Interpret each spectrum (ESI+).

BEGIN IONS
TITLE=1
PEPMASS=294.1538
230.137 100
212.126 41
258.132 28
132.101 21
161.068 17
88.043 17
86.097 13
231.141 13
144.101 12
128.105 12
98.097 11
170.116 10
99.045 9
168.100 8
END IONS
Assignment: Ion C12H24NO7+, likely [M+H]+ of C12H23NO7; structure open. (p = 0.78). Retention time: 44 s.
Annotated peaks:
258.132 = C12H20NO5+
230.137 = C11H20NO4+
212.126 = C11H18NO3+
144.101 = C7H14NO2+
99.045 = C5H7O2+
86.097 = C5H12N+

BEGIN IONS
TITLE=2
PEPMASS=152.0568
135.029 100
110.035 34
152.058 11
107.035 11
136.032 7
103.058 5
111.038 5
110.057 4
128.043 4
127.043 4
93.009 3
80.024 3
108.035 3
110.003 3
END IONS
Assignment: Composition C5H6N5O+; not identified further. Class: Imidazopyrimidines. This scan alone may not settle the call. (p = 0.95). Retention time: 74 s.
Annotated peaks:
152.058 = C5H6N5O+ (precursor)
135.029 = C5H3N4O+
110.035 = C4H4N3O+
107.035 = C4H3N4+

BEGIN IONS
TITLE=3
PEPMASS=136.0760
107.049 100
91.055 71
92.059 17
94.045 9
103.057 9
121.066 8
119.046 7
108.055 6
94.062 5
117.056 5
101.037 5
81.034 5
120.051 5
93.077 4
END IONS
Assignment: Composition C8H10NO+; not identified further. This scan alone may not settle the call. (p = 0.98). Retention time: 38 s.
Annotated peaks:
107.049 = C7H7O+
91.055 = C7H7+
81.034 = C5H5O+

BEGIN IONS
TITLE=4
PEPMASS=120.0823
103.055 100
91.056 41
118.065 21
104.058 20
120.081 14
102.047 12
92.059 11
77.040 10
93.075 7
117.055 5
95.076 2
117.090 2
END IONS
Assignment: Losses from the precursor: NH3 to 103.055. Small ions: 118.065 C8H8N+, 103.055 C8H7+. Retention time: 71 s.

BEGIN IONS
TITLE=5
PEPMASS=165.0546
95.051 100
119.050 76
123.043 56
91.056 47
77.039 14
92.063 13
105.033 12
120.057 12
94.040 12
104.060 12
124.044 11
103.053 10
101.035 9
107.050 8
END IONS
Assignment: Composition C9H9O3+; not identified further. This scan alone may not settle the call. (p = 0.98). Retention time: 34 s.
Annotated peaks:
123.043 = C7H7O2+
120.057 = C8H8O+•
119.050 = C8H7O+
105.033 = C7H5O+
103.053 = C8H7+
92.063 = C7H8+•
77.039 = C6H5+

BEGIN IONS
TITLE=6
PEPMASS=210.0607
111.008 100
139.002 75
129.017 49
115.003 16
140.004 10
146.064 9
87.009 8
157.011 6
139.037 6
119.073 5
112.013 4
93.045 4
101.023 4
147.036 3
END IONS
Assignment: [M+NH4]+ of C6H8O7, probably Citric acid, O=C(O)CC(O)(CC(=O)O)C(=O)O. Class: Carboxylic acids and derivatives. (p = 0.78). Retention time: 28 s.
Annotated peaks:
129.017 = C5H5O4+
115.003 = C4H3O4+
111.008 = C5H3O3+
Chance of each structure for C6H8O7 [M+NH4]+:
Citric acid, O=C(O)CC(O)(CC(=O)O)C(=O)O (78%)
other (22%)

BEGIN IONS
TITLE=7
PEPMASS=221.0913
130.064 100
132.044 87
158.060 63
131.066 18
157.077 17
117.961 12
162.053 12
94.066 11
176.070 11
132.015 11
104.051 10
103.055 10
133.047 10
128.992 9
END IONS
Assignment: Ion C11H13N2O3+, likely [M+H]+ of C11H12N2O3; structure open. Retention time: 98 s.

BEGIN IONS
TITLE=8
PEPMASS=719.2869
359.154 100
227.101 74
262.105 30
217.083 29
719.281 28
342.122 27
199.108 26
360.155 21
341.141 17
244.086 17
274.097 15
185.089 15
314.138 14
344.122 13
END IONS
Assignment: Unassigned. Retention time: 90 s.

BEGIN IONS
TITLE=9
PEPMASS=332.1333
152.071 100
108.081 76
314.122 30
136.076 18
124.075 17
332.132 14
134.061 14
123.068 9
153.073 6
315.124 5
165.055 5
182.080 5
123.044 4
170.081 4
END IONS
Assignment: [M+H]+ of C14H21NO8; a weak lead is Pyridoxine + O-Hex, Cc1ncc(COC2OC(CO)C(O)C(O)C2O)c(CO)c1O or something close to it. Class: Pyridines and derivatives. (p = 0.67). Retention time: 39 s.
Annotated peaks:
332.132 = C14H22NO8+ (precursor)
314.122 = C14H20NO7+
182.080 = C9H12NO3+
170.081 = C8H12NO3+
165.055 = C9H9O3+
152.071 = C8H10NO2+
136.076 = C8H10NO+
134.061 = C8H8NO+
124.075 = C7H10NO+
123.044 = C7H7O2+
108.081 = C7H10N+
Chance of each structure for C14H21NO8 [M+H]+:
Pyridoxine + O-Hex, Cc1ncc(COC2OC(CO)C(O)C(O)C2O)c(CO)c1O (24%)
Cc1ncc(COCC2OC(O)C(O)C(O)C2O)c(CO)c1O (6%)
Cc1ncc(COC2(CO)OC(CO)C(O)C2O)c(CO)c1O (4%)
other (66%)

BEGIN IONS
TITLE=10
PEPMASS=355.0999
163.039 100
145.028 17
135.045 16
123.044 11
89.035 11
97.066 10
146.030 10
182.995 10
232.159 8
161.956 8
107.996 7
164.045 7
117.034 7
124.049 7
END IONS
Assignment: Ion formula probably C16H19O9+. Class: Cinnamic acids and derivatives. (p = 0.84). Retention time: 119 s.
Annotated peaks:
163.039 = C9H7O3+
145.028 = C9H5O2+
123.044 = C7H7O2+
117.034 = C8H5O+
97.066 = C6H9O+

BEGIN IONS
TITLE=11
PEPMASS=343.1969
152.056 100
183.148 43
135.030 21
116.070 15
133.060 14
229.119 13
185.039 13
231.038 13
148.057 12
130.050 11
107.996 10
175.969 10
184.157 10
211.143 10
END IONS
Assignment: Small ions: 130.050 C5H8NO3+, 116.070 C5H10NO2+. Retention time: 58 s.

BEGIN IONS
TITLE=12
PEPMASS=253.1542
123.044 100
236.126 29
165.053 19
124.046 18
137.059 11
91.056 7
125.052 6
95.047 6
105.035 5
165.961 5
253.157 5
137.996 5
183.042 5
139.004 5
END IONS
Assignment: Ion C13H21N2O3+, likely [M+H]+ of C13H20N2O3; structure open. This scan alone may not settle the call. (p = 0.72). Retention time: 93 s.
Annotated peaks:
253.157 = C13H21N2O3+ (precursor)
137.059 = C8H9O2+
123.044 = C7H7O2+

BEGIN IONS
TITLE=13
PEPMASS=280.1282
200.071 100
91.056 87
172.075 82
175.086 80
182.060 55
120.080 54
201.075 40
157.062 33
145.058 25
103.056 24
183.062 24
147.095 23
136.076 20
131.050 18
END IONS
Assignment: [M+H]+ of C13H17N3O4; probably asparaginyl-phenylalanine, NC(=O)CC(N)C(=O)NC(Cc1ccccc1)C(=O)O or a near isomer. Retention time: 152 s.

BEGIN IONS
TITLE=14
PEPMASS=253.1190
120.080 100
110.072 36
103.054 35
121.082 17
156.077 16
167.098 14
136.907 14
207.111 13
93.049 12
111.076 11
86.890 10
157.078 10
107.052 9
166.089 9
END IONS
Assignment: Ion C12H17N2O4+, likely [M+H]+ of C12H16N2O4; structure open. This scan alone may not settle the call. (p = 0.81). Retention time: 143 s.
Annotated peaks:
207.111 = C11H15N2O2+
120.080 = C8H10N+
103.054 = C8H7+

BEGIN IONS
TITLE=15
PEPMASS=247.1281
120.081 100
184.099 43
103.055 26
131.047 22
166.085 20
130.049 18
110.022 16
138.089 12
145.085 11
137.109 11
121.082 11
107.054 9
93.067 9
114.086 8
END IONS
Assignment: Ion formula probably C10H19N2O5+. Class: Carboxylic acids and derivatives. This scan alone may not settle the call. (p = 0.70). Retention time: 76 s.
Annotated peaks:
166.085 = C9H12NO2+
145.085 = C7H13O3+
130.049 = C5H8NO3+
120.081 = C8H10N+
Chance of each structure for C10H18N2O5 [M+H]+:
2-amino-5-[[(1S)-1-carboxybutyl]amino]-5-oxopentanoic acid, CCCC(NC(=O)CCC(N)C(=O)O)C(=O)O (10%)
gamma-glutamylvaline, CC(C)C(NC(=O)CCC(N)C(=O)O)C(=O)O (8%)
2,6-diamino-7-methyl-5-oxononanedioic acid, CC(CC(=O)O)C(N)C(=O)CCC(N)C(=O)O (3%)
other (79%)

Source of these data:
Organism: Solanum tuberosum
Acquired on: maXis Impact
Method: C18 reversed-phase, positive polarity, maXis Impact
Flesh color: Red
Treatment: raw (unprocessed)
Strain: All Red
Material: potato tuber
Dataset: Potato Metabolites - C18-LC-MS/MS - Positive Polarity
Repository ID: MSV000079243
